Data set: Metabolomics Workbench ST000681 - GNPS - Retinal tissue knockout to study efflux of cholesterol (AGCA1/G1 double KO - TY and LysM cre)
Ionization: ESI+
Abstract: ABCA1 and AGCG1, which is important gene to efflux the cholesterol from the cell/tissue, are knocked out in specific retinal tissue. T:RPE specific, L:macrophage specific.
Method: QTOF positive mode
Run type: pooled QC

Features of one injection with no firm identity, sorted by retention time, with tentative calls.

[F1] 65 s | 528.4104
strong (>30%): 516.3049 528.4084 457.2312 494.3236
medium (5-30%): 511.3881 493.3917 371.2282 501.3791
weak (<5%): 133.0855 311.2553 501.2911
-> Best ion formula, uncertain: C26H58NO9+. This scan alone may not settle the call. Much of the strong signal is not assigned to this ion.

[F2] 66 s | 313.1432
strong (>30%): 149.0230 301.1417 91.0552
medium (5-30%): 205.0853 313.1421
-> [M+H]+ of C19H20O4; probably Benzyl butyl phthalate, CCCCOC(=O)c1ccccc1C(=O)OCc1ccccc1 or a near isomer. Confidence 0.84.
Ranked candidates for C19H20O4 [M+H]+: Benzyl butyl phthalate, CCCCOC(=O)c1ccccc1C(=O)OCc1ccccc1, p=0.43; something else, p=0.57
Peak formulas, by exact mass: m/z 149.0230 C8H5O3+ (loss of C11H16O); m/z 205.0853 C12H13O3+ (loss of C7H8O); m/z 313.1421 C19H21O4+ (precursor)

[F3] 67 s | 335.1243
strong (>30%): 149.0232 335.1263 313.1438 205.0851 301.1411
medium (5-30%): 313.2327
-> Best ion formula, uncertain: C16H24KO5+. This ion alone may not settle the call. Confidence 0.85.
Peak formulas, by exact mass: m/z 149.0232 C8H5O3+ (loss of C8H19KO2); m/z 205.0851 C12H13O3+ (loss of C4H11KO2); m/z 335.1263 C16H24KO5+ (precursor)

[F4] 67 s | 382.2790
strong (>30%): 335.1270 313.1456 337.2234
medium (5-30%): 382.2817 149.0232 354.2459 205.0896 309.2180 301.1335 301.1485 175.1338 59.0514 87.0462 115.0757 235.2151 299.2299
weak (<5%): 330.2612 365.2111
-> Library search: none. No confident formula. Mass differences fit C2H4 to 354.2459. Low-mass fragments fit 115.0757 C6H11O2+.

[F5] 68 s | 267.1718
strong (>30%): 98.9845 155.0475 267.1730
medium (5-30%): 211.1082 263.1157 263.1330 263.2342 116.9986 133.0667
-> [M+H]+ of C12H27O4P, probably Tributyl phosphate, CCCCOP(=O)(OCCCC)OCCCC. This scan alone may not settle the call. Confidence 0.86.
Ranked candidates for C12H27O4P [M+H]+: Tributyl phosphate, CCCCOP(=O)(OCCCC)OCCCC, p=0.86; something else, p=0.14
Peak formulas, by exact mass: m/z 98.9845 H4O4P+ (loss of C12H24); m/z 155.0475 C4H12O4P+ (loss of C8H16); m/z 211.1082 C8H20O4P+ (*OP(=O)(OCCCC)OCCCC); m/z 267.1730 C12H28O4P+ (precursor)

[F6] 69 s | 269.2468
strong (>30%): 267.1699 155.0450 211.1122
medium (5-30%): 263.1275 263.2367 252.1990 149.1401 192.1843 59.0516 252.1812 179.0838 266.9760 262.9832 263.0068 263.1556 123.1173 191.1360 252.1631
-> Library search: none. No confident formula. Low-mass fragments fit 123.1173 C9H15+.

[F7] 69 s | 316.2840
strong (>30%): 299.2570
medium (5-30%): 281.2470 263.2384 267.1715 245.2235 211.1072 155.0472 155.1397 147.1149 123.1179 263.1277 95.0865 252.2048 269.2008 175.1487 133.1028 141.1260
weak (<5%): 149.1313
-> Ion C18H38NO3+, likely [M+NH4]+ of C18H34O3; structure open. This scan alone may not settle the call. Confidence 0.73.
Ranked candidates for C18H34O3 [M+NH4]+: 10-Oxooctadecanoic acid, CCCCCCCCC(=O)CCCCCCCCC(=O)O, p=0.08; FA 18:1+1O, CCCCCCCCC1OC1CCCCCCCC(=O)O, p=0.08; 9-Oxooctadecanoic acid, CCCCCCCCCC(=O)CCCCCCCC(=O)O, p=0.07; 12-Oxooctadecanoic acid, CCCCCCC(=O)CCCCCCCCCCC(=O)O, p=0.03; 11-Oxooctadecanoic acid, CCCCCCCC(=O)CCCCCCCCCC(=O)O, p=0.03; something else, p=0.71
Peak formulas, by exact mass: m/z 149.1313 C11H17+ (loss of C7H21NO3); m/z 281.2470 C18H33O2+ (loss of H2O + NH3); m/z 299.2570 C18H35O3+ (loss of NH3)

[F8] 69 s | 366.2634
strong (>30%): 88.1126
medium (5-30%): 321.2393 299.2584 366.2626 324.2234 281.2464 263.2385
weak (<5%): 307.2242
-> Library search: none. Candidate ion formulas, none certain: C21H36NO4+ 0.60. If C21H36NO4+: fragments: 299.2584 C18H35O3+, 281.2464 C18H33O2+, 88.1126 C5H14N+.
